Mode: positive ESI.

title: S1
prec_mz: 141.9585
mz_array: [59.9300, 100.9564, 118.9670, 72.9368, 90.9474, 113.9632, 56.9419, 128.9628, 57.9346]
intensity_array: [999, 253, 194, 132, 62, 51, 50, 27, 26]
Reads as inorganic or metal-containing ion. RT 17.3 min.

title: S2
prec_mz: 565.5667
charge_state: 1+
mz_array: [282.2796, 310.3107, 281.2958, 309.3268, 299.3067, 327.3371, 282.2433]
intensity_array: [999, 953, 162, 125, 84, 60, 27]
label: ["C18H36NO+", "C20H40NO+", "C18H37N2+", "C20H41N2+", null, "C20H43N2O+", null]
Likely N-[2-(hexadecanoylamino)ethyl]octadecanamide, CCCCCCCCCCCCCCCCCC(=O)NCCNC(=O)CCCCCCCCCCCCCCC or a close isomer (C36H72N2O2, [M+H]+). Class: Fatty Acyls. RT 18.0 min.
Ranked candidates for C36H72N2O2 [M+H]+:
- N-[2-(hexadecanoylamino)ethyl]octadecanamide, CCCCCCCCCCCCCCCCCC(=O)NCCNC(=O)CCCCCCCCCCCCCCC: 0.73
- other: 0.27

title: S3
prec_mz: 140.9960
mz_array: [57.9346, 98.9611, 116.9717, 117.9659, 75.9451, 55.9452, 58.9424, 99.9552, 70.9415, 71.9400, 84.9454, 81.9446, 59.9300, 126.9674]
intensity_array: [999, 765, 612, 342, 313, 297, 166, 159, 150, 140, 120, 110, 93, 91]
Reads as inorganic or metal-containing ion. RT 18.8 min.

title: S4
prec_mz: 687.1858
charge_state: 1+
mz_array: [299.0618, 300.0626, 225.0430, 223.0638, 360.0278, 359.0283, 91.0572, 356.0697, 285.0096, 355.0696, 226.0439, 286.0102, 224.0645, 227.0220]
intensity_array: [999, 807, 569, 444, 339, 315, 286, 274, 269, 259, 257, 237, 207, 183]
Reads as siloxane background ion. RT 18.2 min.

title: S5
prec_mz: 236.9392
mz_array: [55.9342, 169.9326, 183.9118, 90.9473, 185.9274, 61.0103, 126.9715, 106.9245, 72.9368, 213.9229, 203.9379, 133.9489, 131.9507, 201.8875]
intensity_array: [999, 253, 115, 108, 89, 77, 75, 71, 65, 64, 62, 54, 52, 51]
Reads as inorganic or metal-containing ion. RT 18.7 min.

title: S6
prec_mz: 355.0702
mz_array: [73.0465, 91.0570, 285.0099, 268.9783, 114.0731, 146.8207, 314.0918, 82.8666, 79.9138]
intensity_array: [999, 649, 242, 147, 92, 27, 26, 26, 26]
Reads as siloxane background ion. RT 17.4 min.

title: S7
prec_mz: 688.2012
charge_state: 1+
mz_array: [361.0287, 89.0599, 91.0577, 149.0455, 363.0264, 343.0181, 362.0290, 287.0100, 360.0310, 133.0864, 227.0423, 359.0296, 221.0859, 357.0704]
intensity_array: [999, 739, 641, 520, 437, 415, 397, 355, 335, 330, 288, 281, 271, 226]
Not annotated. RT 16.9 min.

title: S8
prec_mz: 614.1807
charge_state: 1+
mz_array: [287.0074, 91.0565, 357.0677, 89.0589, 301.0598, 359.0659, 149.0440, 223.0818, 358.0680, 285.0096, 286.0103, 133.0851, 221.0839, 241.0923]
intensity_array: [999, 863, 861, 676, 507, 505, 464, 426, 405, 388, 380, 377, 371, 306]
No confident match or formula. RT 17.4 min.

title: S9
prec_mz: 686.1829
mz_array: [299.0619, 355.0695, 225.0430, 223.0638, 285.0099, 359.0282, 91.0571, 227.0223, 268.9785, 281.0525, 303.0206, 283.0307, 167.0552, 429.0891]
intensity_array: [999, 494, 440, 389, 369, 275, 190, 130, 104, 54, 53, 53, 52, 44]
Reads as siloxane background ion. RT 17.9 min.

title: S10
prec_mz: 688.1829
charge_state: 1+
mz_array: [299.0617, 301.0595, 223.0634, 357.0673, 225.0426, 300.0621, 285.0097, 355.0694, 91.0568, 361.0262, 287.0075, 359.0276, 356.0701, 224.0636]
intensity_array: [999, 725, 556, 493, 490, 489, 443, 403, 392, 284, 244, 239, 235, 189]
Reads as siloxane background ion. RT 17.9 min.

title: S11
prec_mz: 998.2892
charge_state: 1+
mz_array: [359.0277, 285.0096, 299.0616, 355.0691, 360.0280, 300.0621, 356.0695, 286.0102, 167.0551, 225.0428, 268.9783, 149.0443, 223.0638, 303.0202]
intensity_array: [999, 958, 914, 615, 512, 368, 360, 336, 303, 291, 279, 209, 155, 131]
Reads as siloxane background ion. RT 17.6 min.

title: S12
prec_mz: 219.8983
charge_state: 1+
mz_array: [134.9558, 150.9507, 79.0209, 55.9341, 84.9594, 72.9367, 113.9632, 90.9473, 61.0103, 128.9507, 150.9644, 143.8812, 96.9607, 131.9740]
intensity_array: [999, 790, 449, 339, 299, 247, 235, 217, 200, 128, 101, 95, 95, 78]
Reads as inorganic or metal-containing ion. RT 18.8 min.

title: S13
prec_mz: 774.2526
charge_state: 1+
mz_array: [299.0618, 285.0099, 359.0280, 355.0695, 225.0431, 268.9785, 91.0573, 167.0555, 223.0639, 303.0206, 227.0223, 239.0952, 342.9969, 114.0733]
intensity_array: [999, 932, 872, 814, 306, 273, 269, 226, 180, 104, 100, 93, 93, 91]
Reads as siloxane background ion. RT 18.5 min.

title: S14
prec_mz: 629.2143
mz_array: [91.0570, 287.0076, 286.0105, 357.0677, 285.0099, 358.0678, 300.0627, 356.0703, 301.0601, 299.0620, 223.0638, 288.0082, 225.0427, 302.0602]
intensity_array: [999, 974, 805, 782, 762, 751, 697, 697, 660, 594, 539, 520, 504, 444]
Not annotated. RT 17.9 min.

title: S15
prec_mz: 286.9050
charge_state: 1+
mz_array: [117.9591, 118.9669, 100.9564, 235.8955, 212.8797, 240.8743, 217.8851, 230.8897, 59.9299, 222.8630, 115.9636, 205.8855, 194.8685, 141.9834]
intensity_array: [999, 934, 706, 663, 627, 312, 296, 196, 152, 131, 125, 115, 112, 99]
Reads as inorganic or metal-containing ion. RT 17.5 min.

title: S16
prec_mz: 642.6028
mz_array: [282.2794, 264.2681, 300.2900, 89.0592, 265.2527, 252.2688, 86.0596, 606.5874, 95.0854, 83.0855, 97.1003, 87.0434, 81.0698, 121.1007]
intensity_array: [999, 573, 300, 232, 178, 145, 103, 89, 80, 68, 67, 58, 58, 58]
label: ["C18H36NO+", "C18H34N+", "C18H38NO2+", null, "C18H33O+", "C17H34N+", "C4H8NO+", null, "C7H11+", "C6H11+", "C7H13+", "C4H7O2+", "C6H9+", "C9H13+"]
Tentative composition C39H80NO5+. RT 17.6 min.

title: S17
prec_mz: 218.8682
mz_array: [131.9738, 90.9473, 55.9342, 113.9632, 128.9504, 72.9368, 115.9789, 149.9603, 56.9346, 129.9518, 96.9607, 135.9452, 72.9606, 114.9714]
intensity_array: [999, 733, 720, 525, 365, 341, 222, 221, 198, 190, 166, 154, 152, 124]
Reads as inorganic or metal-containing ion. RT 18.7 min.

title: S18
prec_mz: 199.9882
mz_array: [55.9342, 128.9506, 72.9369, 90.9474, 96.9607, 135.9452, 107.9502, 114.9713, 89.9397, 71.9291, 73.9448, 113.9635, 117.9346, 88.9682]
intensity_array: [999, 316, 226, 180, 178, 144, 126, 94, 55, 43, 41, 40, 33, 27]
Reads as inorganic or metal-containing ion. RT 18.8 min.

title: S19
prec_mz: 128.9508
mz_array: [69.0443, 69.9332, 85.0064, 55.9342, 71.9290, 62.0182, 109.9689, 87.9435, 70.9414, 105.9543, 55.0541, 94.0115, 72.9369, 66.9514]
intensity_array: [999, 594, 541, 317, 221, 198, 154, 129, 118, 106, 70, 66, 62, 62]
Reads as inorganic or metal-containing ion. A better scan would help confirm this. RT 18.5 min.

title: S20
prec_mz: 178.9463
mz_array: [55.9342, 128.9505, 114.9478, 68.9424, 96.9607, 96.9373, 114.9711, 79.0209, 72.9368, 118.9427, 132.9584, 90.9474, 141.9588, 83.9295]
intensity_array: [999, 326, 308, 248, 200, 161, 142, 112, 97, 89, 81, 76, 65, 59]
Reads as inorganic or metal-containing ion. RT 18.8 min.

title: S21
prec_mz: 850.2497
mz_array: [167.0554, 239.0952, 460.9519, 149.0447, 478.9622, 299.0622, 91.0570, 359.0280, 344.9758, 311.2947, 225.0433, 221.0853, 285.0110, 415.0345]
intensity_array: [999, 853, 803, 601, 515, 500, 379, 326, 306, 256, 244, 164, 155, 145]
Reads as siloxane background ion. RT 17.5 min.

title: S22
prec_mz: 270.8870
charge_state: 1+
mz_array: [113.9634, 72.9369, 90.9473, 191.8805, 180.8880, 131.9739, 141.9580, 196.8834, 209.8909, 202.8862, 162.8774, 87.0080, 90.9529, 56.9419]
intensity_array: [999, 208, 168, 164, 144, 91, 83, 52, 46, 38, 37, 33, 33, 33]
Reads as inorganic or metal-containing ion. RT 18.8 min.

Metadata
Method: Orbitrap ID-X, LC-MS/MS
Run type: blank
Study: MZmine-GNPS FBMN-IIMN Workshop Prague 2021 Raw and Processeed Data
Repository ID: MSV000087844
